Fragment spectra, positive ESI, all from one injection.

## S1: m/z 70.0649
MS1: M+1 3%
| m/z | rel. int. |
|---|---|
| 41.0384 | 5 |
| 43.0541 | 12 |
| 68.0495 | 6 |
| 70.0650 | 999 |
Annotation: Composition C4H8N+; not identified further. Estimated probability 0.99. Retention time: 12.7 min. Energy setting: 50.
Peak assignments: 41.0384: C3H5+ loss of CH3N; 43.0541: C3H7+ loss of HCN; 70.0650: C4H8N+ precursor

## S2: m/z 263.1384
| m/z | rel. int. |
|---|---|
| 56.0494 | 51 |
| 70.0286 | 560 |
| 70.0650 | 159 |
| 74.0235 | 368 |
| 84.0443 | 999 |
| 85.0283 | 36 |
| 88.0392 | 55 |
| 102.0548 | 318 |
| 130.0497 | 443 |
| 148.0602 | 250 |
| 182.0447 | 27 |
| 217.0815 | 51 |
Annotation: Small ions: 130.0497 C5H8NO3+, 102.0548 C4H8NO2+, 88.0392 C3H6NO2+, 84.0443 C4H6NO+, 74.0235 C2H4NO2+, 70.0650 C4H8N+, 70.0286 C3H4NO+, 56.0494 C3H6N+. Commonly read as 84.0443 (glutamate or glutamine fragment), 70.0650 (proline immonium), though other structures fit. The spectrum may be mixed. Retention time: 12.7 min. Energy setting: 50.

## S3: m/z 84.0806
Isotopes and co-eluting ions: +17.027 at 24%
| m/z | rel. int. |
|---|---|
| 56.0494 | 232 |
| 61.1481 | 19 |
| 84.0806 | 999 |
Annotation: Composition C5H10N+; not identified further. This scan alone may not settle the call. Estimated probability 0.98. Retention time: 12.7 min. Energy setting: 50.
Peak assignments: 56.0494: C3H6N+ loss of C2H4; 84.0806: C5H10N+ precursor

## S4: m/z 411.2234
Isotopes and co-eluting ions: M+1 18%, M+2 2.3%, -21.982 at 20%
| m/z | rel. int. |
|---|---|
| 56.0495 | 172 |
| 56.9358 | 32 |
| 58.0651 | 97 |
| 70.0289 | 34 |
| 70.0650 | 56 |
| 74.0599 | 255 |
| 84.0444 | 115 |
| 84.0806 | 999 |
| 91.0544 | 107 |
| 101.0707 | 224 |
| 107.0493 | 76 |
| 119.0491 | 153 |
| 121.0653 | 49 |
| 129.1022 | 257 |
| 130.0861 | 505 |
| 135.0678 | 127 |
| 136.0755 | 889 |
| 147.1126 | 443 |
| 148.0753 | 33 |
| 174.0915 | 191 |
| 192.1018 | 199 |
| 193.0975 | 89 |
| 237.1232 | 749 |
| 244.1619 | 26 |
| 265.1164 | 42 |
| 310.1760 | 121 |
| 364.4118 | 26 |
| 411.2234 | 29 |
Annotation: Likely Thr-Tyr-Lys, CC(O)C(N)C(=O)NC(Cc1ccc(O)cc1)C(=O)NC(CCCCN)C(=O)O or a close isomer (C19H30N4O6, [M+H]+). Estimated probability 0.74. Retention time: 12.8 min. Energy setting: 50.
Structure candidates for C19H30N4O6 [M+H]+, most likely first: Thr-Tyr-Lys, CC(O)C(N)C(=O)NC(Cc1ccc(O)cc1)C(=O)NC(CCCCN)C(=O)O: 0.74; not listed: 0.26
Peak assignments: 56.0495: C3H6N+; 58.0651: C3H8N+; 70.0650: C4H8N+; 74.0599: C3H8NO+; 84.0444: C4H6NO+; 84.0806: C5H10N+; 91.0544: C7H7+; 101.0707: C4H9N2O+; 107.0493: C7H7O+; 119.0491: C8H7O+; 121.0653: C8H9O+; 129.1022: C6H13N2O+; 130.0861: C6H12NO2+; 135.0678: C8H9NO+•; 136.0755: C8H10NO+; 147.1126: C6H15N2O2+; 174.0915: C11H12NO+; 192.1018: C11H14NO2+; 193.0975: C10H13N2O2+; 237.1232: C12H17N2O3+; 310.1760: C15H24N3O4+; 411.2234: C19H31N4O6+ precursor

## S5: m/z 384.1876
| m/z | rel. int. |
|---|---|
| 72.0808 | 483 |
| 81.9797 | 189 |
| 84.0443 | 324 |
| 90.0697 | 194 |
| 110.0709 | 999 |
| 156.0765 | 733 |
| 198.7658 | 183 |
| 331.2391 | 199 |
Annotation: Ion C16H26N5O6+, likely [M+H]+ of C16H25N5O6; structure open. Estimated probability 0.97. Retention time: 12.8 min. Energy setting: 50.
Structure candidates for C16H25N5O6 [M+H]+, most likely first: CC(C)C(N)C(=O)NC(CCC(=O)O)C(=O)NC(Cc1cnc[nH]1)C(=O)O: 0.13; not listed: 0.87
Peak assignments: 72.0808: C4H10N+; 84.0443: C4H6NO+; 110.0709: C5H8N3+; 156.0765: C6H10N3O2+

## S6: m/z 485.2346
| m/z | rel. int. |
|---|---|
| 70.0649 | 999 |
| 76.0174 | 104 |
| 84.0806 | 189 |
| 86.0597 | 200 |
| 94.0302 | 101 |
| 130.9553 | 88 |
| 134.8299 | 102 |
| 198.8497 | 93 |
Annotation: Best ion formula, uncertain: C20H33N6O8+. Estimated probability 0.68. Retention time: 12.8 min. Energy setting: 50.
Peak assignments: 70.0649: C4H8N+; 84.0806: C5H10N+; 86.0597: C4H8NO+

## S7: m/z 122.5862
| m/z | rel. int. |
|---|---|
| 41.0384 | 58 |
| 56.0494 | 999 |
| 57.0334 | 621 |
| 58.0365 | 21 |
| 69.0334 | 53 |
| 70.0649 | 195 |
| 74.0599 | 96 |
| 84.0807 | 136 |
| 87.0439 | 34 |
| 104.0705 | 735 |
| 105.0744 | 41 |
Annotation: No annotation. The spectrum may be mixed. Retention time: 12.8 min. Energy setting: 50.

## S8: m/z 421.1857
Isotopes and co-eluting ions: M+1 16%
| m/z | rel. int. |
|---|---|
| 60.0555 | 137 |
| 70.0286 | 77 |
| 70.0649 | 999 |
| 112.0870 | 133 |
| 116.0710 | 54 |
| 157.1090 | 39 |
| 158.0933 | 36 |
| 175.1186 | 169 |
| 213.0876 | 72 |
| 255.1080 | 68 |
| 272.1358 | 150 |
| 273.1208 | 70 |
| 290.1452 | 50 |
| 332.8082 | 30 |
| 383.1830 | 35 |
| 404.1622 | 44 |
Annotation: [M+H]+ of C15H28N6O6S; a weak lead is Arg-Asp-Met, CSCCC(NC(=O)C(CC(=O)O)NC(=O)C(N)CCCN=C(N)N)C(=O)O or something close to it. Likely class: Polypeptides. Estimated probability 0.59. Retention time: 12.8 min. Energy setting: 50.
Structure candidates for C15H28N6O6S [M+H]+, most likely first: Arg-Asp-Met, CSCCC(NC(=O)C(CC(=O)O)NC(=O)C(N)CCCN=C(N)N)C(=O)O: 0.59; not listed: 0.41
Peak assignments: 70.0286: C3H4NO+; 70.0649: C4H8N+; 112.0870: C5H10N3+; 116.0710: C5H10NO2+; 175.1186: C6H15N4O2+; 255.1080: C10H15N4O4+; 272.1358: C10H18N5O4+; 290.1452: C10H20N5O5+

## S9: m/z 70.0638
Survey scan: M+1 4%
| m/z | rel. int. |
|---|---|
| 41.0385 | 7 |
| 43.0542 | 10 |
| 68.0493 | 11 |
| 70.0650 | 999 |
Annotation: Best ion formula, uncertain: C4H8N+. Estimated probability 0.88. Retention time: 12.8 min. Energy setting: 50.
Peak assignments: 41.0385: C3H5+ loss of CH3N; 43.0542: C3H7+ loss of HCN; 70.0650: C4H8N+ precursor

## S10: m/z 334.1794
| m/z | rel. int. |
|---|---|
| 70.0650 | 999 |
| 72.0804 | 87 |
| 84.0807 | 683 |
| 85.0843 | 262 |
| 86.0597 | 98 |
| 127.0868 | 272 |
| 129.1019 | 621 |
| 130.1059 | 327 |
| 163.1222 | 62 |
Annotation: Candidate ion formulas, none certain: C14H28N3O4S+ (74% of fragment height). Small ions: 129.1019 C6H13N2O+, 127.0868 C6H11N2O+, 86.0597 C4H8NO+, 84.0807 C5H10N+, 72.0804 C4H10N+, 70.0650 C4H8N+. Commonly read as 84.0807 (lysine or pipecolate immonium), 70.0650 (proline immonium), though other structures fit. Retention time: 12.7 min. Energy setting: 50.

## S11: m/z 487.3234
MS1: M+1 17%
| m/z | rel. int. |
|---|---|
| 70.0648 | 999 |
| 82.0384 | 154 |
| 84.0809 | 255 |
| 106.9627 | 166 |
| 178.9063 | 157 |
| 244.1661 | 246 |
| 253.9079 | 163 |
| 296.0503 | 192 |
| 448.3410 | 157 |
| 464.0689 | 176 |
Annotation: Ion C22H43N6O6+, likely [2M+H]+ of C11H21N3O3; structure open. Likely class: Carboxylic acids and derivatives. This ion alone may not settle the call. Estimated probability 0.84. Retention time: 12.8 min. Energy setting: 50.
Peak assignments: 70.0648: C4H8N+; 84.0809: C5H10N+; 244.1661: C11H22N3O3+

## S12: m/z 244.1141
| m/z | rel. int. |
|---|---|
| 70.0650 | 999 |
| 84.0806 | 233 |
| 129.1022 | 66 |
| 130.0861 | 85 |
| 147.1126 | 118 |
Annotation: Small ions: 130.0861 C6H12NO2+, 84.0806 C5H10N+, 70.0650 C4H8N+. Commonly read as 84.0806 (lysine or pipecolate immonium), 70.0650 (proline immonium), though other structures fit. The spectrum may be mixed. Retention time: 12.8 min. Energy setting: 50.

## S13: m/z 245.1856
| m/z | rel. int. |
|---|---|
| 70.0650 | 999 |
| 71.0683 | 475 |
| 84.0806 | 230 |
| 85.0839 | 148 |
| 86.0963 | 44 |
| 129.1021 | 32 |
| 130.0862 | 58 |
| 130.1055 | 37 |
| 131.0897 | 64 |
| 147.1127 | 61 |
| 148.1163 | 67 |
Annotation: Ion C12H25N2O3+, likely [M+H]+ of C12H24N2O3; structure open. Likely class: Carboxylic acids and derivatives. Estimated probability 0.73. The spectrum may be mixed. Retention time: 12.7 min. Energy setting: 50.
Structure candidates for C12H24N2O3 [M+H]+, most likely first: 6-amino-2-(hexanoylamino)hexanoic acid, CCCCCC(=O)NC(CCCCN)C(=O)O: 0.11; Ornithine-C7:0, CCCCCCC(=O)NC(CCCN)C(=O)O: 0.05; not listed: 0.84
Peak assignments: 70.0650: C4H8N+; 84.0806: C5H10N+; 86.0963: C5H12N+; 130.0862: C6H12NO2+; 147.1127: C6H15N2O2+ loss of C6H10O

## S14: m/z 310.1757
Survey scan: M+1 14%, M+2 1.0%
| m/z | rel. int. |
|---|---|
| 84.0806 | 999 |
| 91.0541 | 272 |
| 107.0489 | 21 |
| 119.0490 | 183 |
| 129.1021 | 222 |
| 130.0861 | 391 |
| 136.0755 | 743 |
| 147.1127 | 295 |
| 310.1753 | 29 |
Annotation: Likely tyrosyllysine, NCCCCC(NC(=O)C(N)Cc1ccc(O)cc1)C(=O)O or a close isomer (C15H23N3O4, [M+H]+). Likely class: Carboxylic acids and derivatives. Estimated probability 0.73. Retention time: 12.7 min. Energy setting: 50.
Structure candidates for C15H23N3O4 [M+H]+, most likely first: tyrosyllysine, NCCCCC(NC(=O)C(N)Cc1ccc(O)cc1)C(=O)O: 0.73; not listed: 0.27
Peak assignments: 84.0806: C5H10N+; 91.0541: C7H7+; 119.0490: C8H7O+; 129.1021: C6H13N2O+; 130.0861: C6H12NO2+; 136.0755: C8H10NO+; 147.1127: C6H15N2O2+; 310.1753: C15H24N3O4+ precursor

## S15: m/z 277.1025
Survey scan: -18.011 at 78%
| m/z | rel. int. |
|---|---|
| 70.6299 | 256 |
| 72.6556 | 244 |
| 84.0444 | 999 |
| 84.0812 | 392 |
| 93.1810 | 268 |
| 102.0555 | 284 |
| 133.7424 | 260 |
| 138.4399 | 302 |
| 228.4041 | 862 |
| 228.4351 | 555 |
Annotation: [M+H]+ of C10H16N2O7; a weak lead is .gamma.-Glutamyl-L-glutamic Acid, NC(CCC(=O)NC(CCC(=O)O)C(=O)O)C(=O)O or something close to it. Some main peaks are unassigned, so the spectrum may be mixed. Retention time: 12.7 min. Energy setting: 50.

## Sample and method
Organism: Escherichia coli
Mass spectrometer: Thermo Orbitrap Exploris 240
Run details: time: 4 h; strain: clinical isolate; material: culture supernatant; treatment: untreated growth control
Dataset: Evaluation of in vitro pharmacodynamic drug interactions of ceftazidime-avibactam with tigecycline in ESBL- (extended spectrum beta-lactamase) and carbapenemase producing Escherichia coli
